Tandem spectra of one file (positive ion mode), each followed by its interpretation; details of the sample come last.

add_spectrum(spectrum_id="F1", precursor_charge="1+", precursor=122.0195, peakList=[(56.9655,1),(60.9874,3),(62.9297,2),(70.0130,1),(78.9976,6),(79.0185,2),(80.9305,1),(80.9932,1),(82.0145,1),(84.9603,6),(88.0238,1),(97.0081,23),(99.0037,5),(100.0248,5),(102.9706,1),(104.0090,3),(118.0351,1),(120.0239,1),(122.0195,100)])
Losses from the precursor: H2O to 104.0090. No formula scored well. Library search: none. It comes off at 15.4 min.

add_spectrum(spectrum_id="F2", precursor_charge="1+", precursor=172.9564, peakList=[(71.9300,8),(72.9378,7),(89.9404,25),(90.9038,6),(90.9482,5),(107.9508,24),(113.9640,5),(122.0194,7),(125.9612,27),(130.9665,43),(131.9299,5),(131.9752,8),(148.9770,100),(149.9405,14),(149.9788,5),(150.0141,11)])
Likely inorganic or metal-containing ion. It comes off at 15.1 min.

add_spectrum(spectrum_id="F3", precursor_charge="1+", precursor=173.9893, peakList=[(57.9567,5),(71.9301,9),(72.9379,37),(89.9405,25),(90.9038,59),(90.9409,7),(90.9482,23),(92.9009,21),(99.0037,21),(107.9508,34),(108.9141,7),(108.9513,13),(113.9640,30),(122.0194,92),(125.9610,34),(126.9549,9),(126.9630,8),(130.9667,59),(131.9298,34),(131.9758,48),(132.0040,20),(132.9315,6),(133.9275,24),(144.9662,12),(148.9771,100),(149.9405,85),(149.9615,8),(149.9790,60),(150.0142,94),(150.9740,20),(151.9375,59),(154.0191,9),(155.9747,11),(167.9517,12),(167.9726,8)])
Likely inorganic or metal-containing ion. It comes off at 15.3 min.

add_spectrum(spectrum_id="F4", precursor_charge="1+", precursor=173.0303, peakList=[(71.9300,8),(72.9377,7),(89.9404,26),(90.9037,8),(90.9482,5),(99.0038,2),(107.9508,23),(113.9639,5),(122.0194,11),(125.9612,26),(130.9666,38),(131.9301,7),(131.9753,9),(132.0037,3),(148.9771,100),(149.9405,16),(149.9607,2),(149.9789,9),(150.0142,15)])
Likely inorganic or metal-containing ion. It comes off at 15.3 min.

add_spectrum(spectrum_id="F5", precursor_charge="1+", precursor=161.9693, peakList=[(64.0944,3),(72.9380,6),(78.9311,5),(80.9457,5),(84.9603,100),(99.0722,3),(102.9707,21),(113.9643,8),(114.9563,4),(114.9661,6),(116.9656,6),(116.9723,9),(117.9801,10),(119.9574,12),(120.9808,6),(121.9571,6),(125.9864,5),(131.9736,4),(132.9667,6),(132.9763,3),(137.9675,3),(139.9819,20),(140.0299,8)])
Likely inorganic or metal-containing ion. It comes off at 15.2 min.

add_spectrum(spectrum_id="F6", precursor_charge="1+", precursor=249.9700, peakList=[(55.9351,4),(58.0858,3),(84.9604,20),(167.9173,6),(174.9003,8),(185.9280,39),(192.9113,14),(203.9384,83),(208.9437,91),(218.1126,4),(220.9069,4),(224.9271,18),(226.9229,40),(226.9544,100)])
Likely inorganic or metal-containing ion. It comes off at 15.0 min.

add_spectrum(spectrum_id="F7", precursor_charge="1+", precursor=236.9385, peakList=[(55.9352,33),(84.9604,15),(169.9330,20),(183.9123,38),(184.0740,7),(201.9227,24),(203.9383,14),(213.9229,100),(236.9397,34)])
Likely inorganic or metal-containing ion. It comes off at 15.5 min.

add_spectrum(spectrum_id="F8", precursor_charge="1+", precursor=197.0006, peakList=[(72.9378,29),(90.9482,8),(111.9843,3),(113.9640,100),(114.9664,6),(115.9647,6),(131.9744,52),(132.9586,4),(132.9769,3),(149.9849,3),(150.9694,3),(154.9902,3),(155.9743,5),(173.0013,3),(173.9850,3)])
Likely inorganic or metal-containing ion. It comes off at 14.9 min.

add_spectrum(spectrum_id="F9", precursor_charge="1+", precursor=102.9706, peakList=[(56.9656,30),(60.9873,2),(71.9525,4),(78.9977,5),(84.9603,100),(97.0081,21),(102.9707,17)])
Likely inorganic or metal-containing ion. It comes off at 15.5 min.

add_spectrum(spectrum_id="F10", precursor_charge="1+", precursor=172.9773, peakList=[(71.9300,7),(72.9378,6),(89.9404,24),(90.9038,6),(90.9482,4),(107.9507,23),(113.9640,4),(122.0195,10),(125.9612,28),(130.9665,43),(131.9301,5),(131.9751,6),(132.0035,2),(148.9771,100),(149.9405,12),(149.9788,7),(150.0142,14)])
Likely inorganic or metal-containing ion. It comes off at 15.3 min.

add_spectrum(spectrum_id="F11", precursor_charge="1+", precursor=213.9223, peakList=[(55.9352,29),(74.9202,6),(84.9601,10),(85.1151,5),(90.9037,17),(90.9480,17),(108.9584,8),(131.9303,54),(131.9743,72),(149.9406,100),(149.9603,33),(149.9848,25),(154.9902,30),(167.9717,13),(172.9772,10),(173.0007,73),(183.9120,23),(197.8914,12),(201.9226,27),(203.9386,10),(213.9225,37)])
Likely inorganic or metal-containing ion. It comes off at 14.9 min.

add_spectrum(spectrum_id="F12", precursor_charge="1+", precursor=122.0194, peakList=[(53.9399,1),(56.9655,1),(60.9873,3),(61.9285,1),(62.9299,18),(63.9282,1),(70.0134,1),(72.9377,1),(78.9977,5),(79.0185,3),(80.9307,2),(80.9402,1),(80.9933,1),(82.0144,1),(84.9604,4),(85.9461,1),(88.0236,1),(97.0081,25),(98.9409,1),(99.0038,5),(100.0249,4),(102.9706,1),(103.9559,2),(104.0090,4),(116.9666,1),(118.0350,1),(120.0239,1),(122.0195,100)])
Losses from the precursor: H2O to 104.0090. No formula scored well. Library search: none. It comes off at 14.9 min.

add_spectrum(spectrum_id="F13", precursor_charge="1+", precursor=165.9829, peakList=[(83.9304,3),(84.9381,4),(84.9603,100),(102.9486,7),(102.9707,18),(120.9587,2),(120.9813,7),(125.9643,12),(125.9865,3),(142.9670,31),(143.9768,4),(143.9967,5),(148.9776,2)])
Likely inorganic or metal-containing ion. It comes off at 15.2 min.

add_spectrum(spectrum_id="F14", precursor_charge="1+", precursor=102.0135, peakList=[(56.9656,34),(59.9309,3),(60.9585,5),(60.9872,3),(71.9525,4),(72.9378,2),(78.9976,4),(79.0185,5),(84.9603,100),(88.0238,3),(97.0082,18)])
Likely inorganic or metal-containing ion. It comes off at 15.2 min.

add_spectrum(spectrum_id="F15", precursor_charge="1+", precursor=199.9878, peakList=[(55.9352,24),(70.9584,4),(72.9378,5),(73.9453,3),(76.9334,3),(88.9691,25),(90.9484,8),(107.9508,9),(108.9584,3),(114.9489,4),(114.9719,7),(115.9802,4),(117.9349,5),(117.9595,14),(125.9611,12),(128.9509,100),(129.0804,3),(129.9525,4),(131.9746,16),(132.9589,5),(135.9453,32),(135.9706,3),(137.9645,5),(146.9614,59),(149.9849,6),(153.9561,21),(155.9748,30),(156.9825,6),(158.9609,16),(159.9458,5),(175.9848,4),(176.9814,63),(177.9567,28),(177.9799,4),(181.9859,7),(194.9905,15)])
Likely inorganic or metal-containing ion. It comes off at 15.3 min.

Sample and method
Instrument: Q Exactive
Study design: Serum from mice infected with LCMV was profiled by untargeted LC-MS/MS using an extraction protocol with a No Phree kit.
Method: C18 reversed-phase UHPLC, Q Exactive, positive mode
Run type: blank
Study: Lab Serum Samples - No Phree Kit 020520
